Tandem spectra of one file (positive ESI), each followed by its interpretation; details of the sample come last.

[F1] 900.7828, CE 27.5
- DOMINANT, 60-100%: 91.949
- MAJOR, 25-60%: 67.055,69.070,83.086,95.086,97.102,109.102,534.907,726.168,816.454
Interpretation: Tentative composition C57H104NO6+. What was isolated is the M+2 isotope of that ion. Observed at 1209 s.

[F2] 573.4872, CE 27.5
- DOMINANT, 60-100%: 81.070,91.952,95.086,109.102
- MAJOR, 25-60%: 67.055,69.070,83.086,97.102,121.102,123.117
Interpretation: Tentative composition C37H65O4+. This spectrum alone may not be enough to confirm it. Observed at 1206 s.

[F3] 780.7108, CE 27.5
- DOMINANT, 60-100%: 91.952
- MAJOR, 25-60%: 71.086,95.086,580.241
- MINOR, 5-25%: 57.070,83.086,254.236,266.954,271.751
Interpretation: Tentative composition C48H94NO6+. This scan alone may not settle the call. Some main peaks are unassigned, so the spectrum may be mixed. Observed at 1212 s.

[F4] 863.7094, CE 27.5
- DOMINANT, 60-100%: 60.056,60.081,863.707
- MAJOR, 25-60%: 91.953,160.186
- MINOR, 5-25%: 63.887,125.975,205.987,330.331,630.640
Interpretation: The ion is C54H96NaO6+. This scan alone may not settle the call. Some main peaks are unassigned, so the spectrum may be mixed. Observed at 1210 s.

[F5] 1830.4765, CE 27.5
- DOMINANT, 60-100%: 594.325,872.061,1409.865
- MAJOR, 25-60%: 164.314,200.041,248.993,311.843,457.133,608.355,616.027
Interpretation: Tentative composition C120H197O12+. This ion alone may not settle the call. Some main peaks are unassigned, so the spectrum may be mixed. Observed at 1210 s.

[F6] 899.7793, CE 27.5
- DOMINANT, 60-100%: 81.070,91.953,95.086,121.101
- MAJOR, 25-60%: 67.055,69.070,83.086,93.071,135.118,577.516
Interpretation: Tentative composition C56H103N2O6+. This ion alone may not settle the call. Observed at 1209 s.

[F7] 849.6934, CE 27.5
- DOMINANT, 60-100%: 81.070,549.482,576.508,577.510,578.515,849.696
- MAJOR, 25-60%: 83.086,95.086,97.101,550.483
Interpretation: The ion is C53H94NaO6+. This scan alone may not settle the call. The spectrum may be mixed. Observed at 1212 s.

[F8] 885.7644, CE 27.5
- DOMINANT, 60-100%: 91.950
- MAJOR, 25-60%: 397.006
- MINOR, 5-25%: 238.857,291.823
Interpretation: Tentative composition C55H101N2O6+. This ion alone may not settle the call. Some main peaks are unassigned, so the spectrum may be mixed. Observed at 1205 s.

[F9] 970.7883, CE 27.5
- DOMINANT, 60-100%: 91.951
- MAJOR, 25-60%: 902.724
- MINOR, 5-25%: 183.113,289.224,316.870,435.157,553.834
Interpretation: Losses from the precursor: C5H8 to 902.724. Tentative composition C63H104NO6+. Some main peaks are unassigned, so the spectrum may be mixed. Observed at 1212 s.

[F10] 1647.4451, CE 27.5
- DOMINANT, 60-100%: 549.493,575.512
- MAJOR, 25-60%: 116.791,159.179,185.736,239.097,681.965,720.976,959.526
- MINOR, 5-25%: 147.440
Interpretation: The ion is C104H192NO12+. This ion alone may not settle the call. Some main peaks are unassigned, so the spectrum may be mixed. Observed at 1216 s.

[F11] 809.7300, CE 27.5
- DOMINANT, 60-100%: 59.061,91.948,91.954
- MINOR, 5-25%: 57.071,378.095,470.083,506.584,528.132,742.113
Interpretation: Fragments with one fitting formula: 59.061 C2H7N2+, 57.071 C4H9+. Observed at 1218 s.

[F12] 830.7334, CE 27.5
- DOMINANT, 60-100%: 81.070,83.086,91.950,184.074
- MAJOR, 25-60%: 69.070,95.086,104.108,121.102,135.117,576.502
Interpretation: Fragments with one fitting formula: 121.102 C9H13+, 95.086 C7H11+, 83.086 C6H11+, 81.070 C6H9+, 69.070 C5H9+. Observed at 1213 s.

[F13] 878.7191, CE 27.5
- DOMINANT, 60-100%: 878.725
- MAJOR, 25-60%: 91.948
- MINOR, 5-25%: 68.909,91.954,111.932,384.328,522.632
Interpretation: Tentative composition C54H97NNaO6+. This ion alone may not settle the call. Observed at 1209 s.

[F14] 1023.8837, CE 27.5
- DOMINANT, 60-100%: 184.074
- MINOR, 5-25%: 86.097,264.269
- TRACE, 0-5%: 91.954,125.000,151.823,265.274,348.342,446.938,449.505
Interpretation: Tentatively CCCCCCCCC=CCCCCCC(=O)NC(COP(=O)([O-])OCC[N+](C)(C)C)C(C=CCCCCCCCCCCC)OC(=O)CCCCCCCCCCCCCCCCCCCCCCC or a related isomer (C61H119N2O7P, [M+H]+). Observed at 1207 s.

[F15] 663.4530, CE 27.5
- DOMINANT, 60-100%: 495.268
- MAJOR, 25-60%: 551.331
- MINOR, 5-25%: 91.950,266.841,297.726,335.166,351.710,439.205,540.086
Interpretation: [M+H]+ of C42H63O4P; probably Tris(2,4-di-tert-butylphenyl)phosphate, CC(C)(C)c1ccc(OP(=O)(Oc2ccc(C(C)(C)C)cc2C(C)(C)C)Oc2ccc(C(C)(C)C)cc2C(C)(C)C)c(C(C)(C)C)c1 or a near isomer. Observed at 1210 s.
Structure candidates for C42H63O4P [M+H]+, most likely first: Tris(2,4-di-tert-butylphenyl)phosphate, CC(C)(C)c1ccc(OP(=O)(Oc2ccc(C(C)(C)C)cc2C(C)(C)C)Oc2ccc(C(C)(C)C)cc2C(C)(C)C)c(C(C)(C)C)c1 (0.38); tris(3,5-ditert-butylphenyl) phosphate, CC(C)(C)c1cc(OP(=O)(Oc2cc(C(C)(C)C)cc(C(C)(C)C)c2)Oc2cc(C(C)(C)C)cc(C(C)(C)C)c2)cc(C(C)(C)C)c1 (0.04); none of these (0.58)

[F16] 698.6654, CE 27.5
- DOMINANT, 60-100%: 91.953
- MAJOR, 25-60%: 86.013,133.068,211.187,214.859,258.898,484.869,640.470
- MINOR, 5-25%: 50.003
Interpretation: Tentative composition C43H88NO5+. This scan alone may not settle the call. Some main peaks are unassigned, so the spectrum may be mixed. Observed at 1205 s.

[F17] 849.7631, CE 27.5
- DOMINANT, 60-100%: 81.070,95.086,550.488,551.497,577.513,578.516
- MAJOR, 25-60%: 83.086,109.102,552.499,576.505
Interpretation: Tentative composition C52H101N2O6+. This ion alone may not settle the call. Observed at 1221 s.

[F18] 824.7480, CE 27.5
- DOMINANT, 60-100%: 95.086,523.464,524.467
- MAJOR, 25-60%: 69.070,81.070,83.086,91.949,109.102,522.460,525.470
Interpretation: Fragments with one fitting formula: 109.102 C8H13+, 95.086 C7H11+, 83.086 C6H11+, 69.070 C5H9+. Observed at 1215 s.

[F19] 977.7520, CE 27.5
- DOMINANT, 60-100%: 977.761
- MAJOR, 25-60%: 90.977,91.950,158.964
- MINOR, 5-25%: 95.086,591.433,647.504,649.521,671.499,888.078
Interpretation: The ion is C63H102NaO6+. This scan alone may not settle the call. Observed at 1218 s.

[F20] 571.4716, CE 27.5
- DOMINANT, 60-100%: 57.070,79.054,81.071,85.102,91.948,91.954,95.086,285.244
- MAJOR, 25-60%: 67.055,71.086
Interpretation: The ion is C35H64NaO4+. This ion alone may not settle the call. Observed at 1207 s.

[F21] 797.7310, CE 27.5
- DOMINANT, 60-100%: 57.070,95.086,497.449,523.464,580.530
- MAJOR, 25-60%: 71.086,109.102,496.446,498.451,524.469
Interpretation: Tentative composition C48H97N2O6+. This ion alone may not settle the call. Observed at 1215 s.

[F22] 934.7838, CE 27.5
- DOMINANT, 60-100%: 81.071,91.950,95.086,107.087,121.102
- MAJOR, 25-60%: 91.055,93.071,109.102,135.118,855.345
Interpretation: Tentative composition C60H104NO6+. Observed at 1207 s.

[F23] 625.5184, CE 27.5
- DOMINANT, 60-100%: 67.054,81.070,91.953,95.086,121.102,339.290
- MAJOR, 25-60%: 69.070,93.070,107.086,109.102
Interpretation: C41H69O4+; most likely C41H70O5 as [M+H-H2O]+. No structure assigned. Likely class: Glycerolipids. Observed at 1209 s.

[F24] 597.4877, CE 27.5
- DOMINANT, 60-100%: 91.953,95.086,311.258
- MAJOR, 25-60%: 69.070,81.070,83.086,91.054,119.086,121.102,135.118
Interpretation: Fragments with one fitting formula: 121.102 C9H13+, 119.086 C9H11+, 83.086 C6H11+, 81.070 C6H9+, 69.070 C5H9+. Observed at 1210 s.

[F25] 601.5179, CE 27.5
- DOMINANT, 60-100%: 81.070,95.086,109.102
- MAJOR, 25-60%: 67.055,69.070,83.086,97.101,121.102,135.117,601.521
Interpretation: C39H69O4+; most likely C39H70O5 as [M+H-H2O]+. No structure assigned. Observed at 1221 s.

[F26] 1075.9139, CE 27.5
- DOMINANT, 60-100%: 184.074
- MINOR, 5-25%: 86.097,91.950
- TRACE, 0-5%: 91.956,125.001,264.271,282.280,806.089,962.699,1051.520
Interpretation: Tentatively CCCCCC=CCC=CCCCCCCCCCCCC(=O)NC(COP(=O)([O-])OCC[N+](C)(C)C)C(C=CCCCCCCCCCCCCC)OC(=O)CCCCCCCCCC=CCCCCCCCC or a related isomer (C65H123N2O7P, [M+H]+). Observed at 1206 s.

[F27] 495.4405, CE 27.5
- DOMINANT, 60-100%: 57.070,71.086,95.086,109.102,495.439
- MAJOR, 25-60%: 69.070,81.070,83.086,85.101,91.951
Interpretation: Tentative composition C31H59O4+. Observed at 1207 s.

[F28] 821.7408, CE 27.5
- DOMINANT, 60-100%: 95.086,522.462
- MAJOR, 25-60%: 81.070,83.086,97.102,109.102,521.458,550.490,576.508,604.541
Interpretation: The ion is C51H98NO6+. Likely class: Glycerolipids. What was isolated is the M+1 isotope of that ion. Observed at 1207 s.

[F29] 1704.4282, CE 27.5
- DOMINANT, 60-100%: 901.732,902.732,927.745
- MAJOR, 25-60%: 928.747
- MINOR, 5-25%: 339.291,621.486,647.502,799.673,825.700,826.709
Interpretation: Tentative composition C108H192NaO12+. This ion alone may not settle the call. Some main peaks are unassigned, so the spectrum may be mixed. Observed at 1212 s.

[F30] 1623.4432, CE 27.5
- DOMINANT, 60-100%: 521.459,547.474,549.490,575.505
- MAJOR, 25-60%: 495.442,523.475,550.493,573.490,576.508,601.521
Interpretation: The ion is C102H192NO12+. This ion alone may not settle the call. Some main peaks are unassigned, so the spectrum may be mixed. Observed at 1220 s.

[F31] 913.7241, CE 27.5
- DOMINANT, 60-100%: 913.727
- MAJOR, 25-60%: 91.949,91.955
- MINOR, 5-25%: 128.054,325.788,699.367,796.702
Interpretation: Tentative composition C58H98NaO6+. This ion alone may not settle the call. Observed at 1207 s.

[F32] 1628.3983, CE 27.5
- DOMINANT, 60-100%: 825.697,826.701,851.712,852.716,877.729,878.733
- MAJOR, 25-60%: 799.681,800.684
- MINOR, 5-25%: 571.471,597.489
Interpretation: Tentative composition C102H188NaO12+. This ion alone may not settle the call. Some main peaks are unassigned, so the spectrum may be mixed. Observed at 1220 s.

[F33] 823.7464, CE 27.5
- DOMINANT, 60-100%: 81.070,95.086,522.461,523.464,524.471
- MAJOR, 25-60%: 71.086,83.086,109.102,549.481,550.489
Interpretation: Tentative composition C50H99N2O6+. This ion alone may not settle the call. Observed at 1218 s.

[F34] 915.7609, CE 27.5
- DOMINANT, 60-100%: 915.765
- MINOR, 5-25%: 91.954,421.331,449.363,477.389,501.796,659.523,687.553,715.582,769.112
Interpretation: Tentative composition C55H104NaO8+. Observed at 1209 s.

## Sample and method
Organism: Mus musculus
MS platform: Thermo Q Exactive Orbitrap
Treatment: dimethyl fumarate
Medium: linoleic acid-enriched diet
Material: blood plasma
Sample: sample source: Plasma; chromatography: Reversed phase; Thermo Acclaim C30 (150 x 2.1mm,3um); diet: LA
Project: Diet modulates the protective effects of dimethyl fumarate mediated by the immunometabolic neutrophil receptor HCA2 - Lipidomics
